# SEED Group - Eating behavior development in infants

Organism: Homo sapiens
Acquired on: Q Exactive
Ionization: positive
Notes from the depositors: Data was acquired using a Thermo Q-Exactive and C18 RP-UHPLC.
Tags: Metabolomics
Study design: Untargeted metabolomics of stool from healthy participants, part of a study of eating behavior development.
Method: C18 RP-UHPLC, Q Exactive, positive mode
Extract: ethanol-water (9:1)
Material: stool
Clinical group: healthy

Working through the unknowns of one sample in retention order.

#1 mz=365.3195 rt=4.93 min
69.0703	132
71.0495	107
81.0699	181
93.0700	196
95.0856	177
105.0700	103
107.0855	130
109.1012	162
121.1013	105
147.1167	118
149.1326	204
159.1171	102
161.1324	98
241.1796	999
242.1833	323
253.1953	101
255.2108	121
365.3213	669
Ion formula C27H41+; adduct and structure open. May be an in-source fragment.
Assigned peaks: 365.3213: C27H41+ (precursor); 255.2108: C19H27+ loss of C8H14; 253.1953: C19H25+ loss of C8H16; 161.1324: C12H17+; 159.1171: C12H15+; 149.1326: C11H17+; 147.1167: C11H15+; 121.1013: C9H13+; 109.1012: C8H13+; 107.0855: C8H11+; 105.0700: C8H9+; 95.0856: C7H11+; 93.0700: C7H9+; 81.0699: C6H9+; 69.0703: C5H9+

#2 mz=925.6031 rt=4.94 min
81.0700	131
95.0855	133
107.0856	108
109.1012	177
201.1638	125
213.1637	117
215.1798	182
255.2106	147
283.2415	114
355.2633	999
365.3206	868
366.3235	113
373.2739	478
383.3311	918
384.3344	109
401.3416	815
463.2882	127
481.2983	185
Ion formula probably C54H85O12+. Another ion of the same compound would help confirm this.
Assigned peaks: 463.2882: C23H43O9+; 401.3416: C27H45O2+; 383.3311: C27H43O+; 373.2739: C24H37O3+; 365.3206: C27H41+; 355.2633: C24H35O2+; 283.2415: C21H31+; 255.2106: C19H27+; 215.1798: C16H23+; 213.1637: C16H21+; 201.1638: C15H21+; 109.1012: C8H13+; 107.0856: C8H11+; 95.0855: C7H11+; 81.0700: C6H9+

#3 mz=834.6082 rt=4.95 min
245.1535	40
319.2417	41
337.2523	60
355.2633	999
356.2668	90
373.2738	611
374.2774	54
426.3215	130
[2M+NH4]+ of C24H40O5; best candidate, uncertain: Muricholic acid, CC(CCC(=O)O)C1CCC2C3C(O)C(O)C4CC(O)CCC4(C)C3CCC12C. Another ion of the same compound would help confirm this.
Assigned peaks: 426.3215: C24H44NO5+; 373.2738: C24H37O3+; 355.2633: C24H35O2+; 337.2523: C24H33O+; 319.2417: C24H31+; 245.1535: C16H21O2+

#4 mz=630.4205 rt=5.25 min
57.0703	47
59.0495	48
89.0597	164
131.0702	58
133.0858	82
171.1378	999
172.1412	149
Ion formula probably C33H60NO10+. This scan alone may not settle the call.
Assigned peaks: 171.1378: C10H19O2+; 131.0702: C6H11O3+; 89.0597: C4H9O2+; 59.0495: C3H7O+; 57.0703: C4H9+

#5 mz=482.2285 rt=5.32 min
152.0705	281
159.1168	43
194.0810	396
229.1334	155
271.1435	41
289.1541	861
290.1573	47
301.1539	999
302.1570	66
C26H32N3O6+; most likely C26H31N3O6 as [M+H]+. No structure assigned.
Assigned peaks: 301.1539: C17H21N2O3+ loss of C9H11NO3; 289.1541: C16H21N2O3+ loss of C10H11NO3; 271.1435: C16H19N2O2+; 229.1334: C14H17N2O+; 194.0810: C10H12NO3+; 159.1168: C12H15+; 152.0705: C8H10NO2+

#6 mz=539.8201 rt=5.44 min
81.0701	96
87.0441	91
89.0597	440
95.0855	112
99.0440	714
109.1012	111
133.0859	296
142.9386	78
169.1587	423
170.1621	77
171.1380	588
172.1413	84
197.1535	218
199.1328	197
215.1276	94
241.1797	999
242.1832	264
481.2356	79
Low-mass fragments fit 171.1380 C10H19O2+, 169.1587 C11H21O+, 109.1012 C8H13+, 99.0440 C5H7O2+, 95.0855 C7H11+, 89.0597 C4H9O2+, 87.0441 C4H7O2+, 81.0701 C6H9+. Formula: undetermined. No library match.

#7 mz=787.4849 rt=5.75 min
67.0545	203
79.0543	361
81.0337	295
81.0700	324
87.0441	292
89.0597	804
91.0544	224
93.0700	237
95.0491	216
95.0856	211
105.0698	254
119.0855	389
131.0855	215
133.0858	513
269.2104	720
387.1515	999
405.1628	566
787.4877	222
Low-mass fragments fit 131.0855 C10H11+, 119.0855 C9H11+, 105.0698 C8H9+, 95.0856 C7H11+, 95.0491 C6H7O+, 93.0700 C7H9+, 91.0544 C7H7+, 89.0597 C4H9O2+, 87.0441 C4H7O2+, 81.0700 C6H9+, 81.0337 C5H5O+, 79.0543 C6H7+, 67.0545 C5H7+. Formula: undetermined. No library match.

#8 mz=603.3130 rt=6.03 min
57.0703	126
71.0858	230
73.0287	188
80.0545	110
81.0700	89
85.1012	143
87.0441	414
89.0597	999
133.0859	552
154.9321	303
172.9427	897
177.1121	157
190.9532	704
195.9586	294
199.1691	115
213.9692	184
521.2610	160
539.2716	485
Low-mass fragments fit 89.0597 C4H9O2+, 87.0441 C4H7O2+, 85.1012 C6H13+, 81.0700 C6H9+, 73.0287 C3H5O2+, 71.0858 C5H11+, 57.0703 C4H9+. Formula: undetermined. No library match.

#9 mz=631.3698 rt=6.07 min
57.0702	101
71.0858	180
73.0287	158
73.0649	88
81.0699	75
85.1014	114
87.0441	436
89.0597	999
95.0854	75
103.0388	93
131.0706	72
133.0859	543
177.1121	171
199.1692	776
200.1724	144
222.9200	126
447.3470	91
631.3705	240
Low-mass fragments fit 131.0706 C6H11O3+, 103.0388 C4H7O3+, 95.0854 C7H11+, 89.0597 C4H9O2+, 87.0441 C4H7O2+, 85.1014 C6H13+, 81.0699 C6H9+, 73.0649 C4H9O+, 73.0287 C3H5O2+, 71.0858 C5H11+, 57.0702 C4H9+. Ranked ion formulas (unconfirmed): C32H55O12+, score 0.31. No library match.

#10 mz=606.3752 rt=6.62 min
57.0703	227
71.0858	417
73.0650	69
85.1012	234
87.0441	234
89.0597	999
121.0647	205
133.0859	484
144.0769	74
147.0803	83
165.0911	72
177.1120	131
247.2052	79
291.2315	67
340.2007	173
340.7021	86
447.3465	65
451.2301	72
Low-mass fragments fit 144.0769 C5H10N3O2+, 121.0647 C8H9O+, 89.0597 C4H9O2+, 87.0441 C4H7O2+, 85.1012 C6H13+, 73.0650 C4H9O+, 71.0858 C5H11+, 57.0703 C4H9+. Ranked ion formulas (unconfirmed): C32H52N3O8+, score 0.25. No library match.

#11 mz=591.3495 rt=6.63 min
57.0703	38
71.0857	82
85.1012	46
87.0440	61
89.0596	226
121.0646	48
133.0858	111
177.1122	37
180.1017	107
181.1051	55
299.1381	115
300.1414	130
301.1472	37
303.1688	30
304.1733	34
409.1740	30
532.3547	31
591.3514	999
Low-mass fragments fit 121.0646 C8H9O+, 89.0596 C4H9O2+, 87.0440 C4H7O2+, 85.1012 C6H13+, 71.0857 C5H11+, 57.0703 C4H9+. Ranked ion formulas (unconfirmed): C29H55N2O6S2+, score 0.13. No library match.

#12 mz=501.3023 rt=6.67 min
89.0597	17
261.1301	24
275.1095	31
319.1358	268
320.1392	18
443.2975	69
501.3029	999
[M+Na]+ of C24H46O9; a weak lead is CCCCCCCCCCCC(=O)OCCOCCOCCOCCOCCOCC(=O)O or something close to it.
Assigned peaks: 501.3029: C24H46NaO9+ (precursor); 443.2975: C22H44NaO7+ loss of C2H2O2; 319.1358: C12H24NaO8+ loss of C12H22O; 275.1095: C10H20NaO7+; 261.1301: C10H22NaO6+; 89.0597: C4H9O2+
Ranked candidates for C24H46O9 [M+Na]+: CCCCCCCCCCCC(=O)OCCOCCOCCOCCOCCOCC(=O)O 67%; not listed 33%

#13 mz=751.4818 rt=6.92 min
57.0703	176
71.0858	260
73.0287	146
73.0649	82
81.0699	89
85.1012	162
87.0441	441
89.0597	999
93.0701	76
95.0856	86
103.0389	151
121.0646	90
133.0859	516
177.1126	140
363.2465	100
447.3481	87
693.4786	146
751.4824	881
C36H72NaO14+; most likely C36H72O14 as [M+Na]+. No structure assigned. Another ion of the same compound would help confirm this.
Assigned peaks: 751.4824: C36H72NaO14+ (precursor); 177.1126: C8H17O4+; 121.0646: C8H9O+; 103.0389: C4H7O3+; 95.0856: C7H11+; 93.0701: C7H9+; 89.0597: C4H9O2+; 87.0441: C4H7O2+; 85.1012: C6H13+; 81.0699: C6H9+; 73.0649: C4H9O+; 73.0287: C3H5O2+; 71.0858: C5H11+; 57.0703: C4H9+

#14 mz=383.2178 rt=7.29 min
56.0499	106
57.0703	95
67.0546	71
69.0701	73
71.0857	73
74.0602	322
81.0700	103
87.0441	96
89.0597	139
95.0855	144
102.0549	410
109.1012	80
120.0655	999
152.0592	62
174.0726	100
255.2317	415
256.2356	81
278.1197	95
Low-mass fragments fit 120.0655 C4H10NO3+, 109.1012 C8H13+, 102.0549 C4H8NO2+, 95.0855 C7H11+, 89.0597 C4H9O2+, 87.0441 C4H7O2+, 81.0700 C6H9+, 74.0602 C3H8NO+, 71.0857 C5H11+, 69.0701 C5H9+, 67.0546 C5H7+, 57.0703 C4H9+, 56.0499 C3H6N+. Ranked ion formulas (unconfirmed): C19H31N2O6+, score 0.34. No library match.

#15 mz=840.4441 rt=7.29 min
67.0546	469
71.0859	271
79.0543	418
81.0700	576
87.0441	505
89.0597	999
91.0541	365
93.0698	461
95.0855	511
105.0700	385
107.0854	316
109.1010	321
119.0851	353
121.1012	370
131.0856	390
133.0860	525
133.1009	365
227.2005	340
Low-mass fragments fit 131.0856 C10H11+, 121.1012 C9H13+, 119.0851 C9H11+, 109.1010 C8H13+, 107.0854 C8H11+, 105.0700 C8H9+, 95.0855 C7H11+, 93.0698 C7H9+, 91.0541 C7H7+, 89.0597 C4H9O2+, 87.0441 C4H7O2+, 81.0700 C6H9+, 79.0543 C6H7+, 71.0859 C5H11+, 67.0546 C5H7+. Formula: undetermined. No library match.
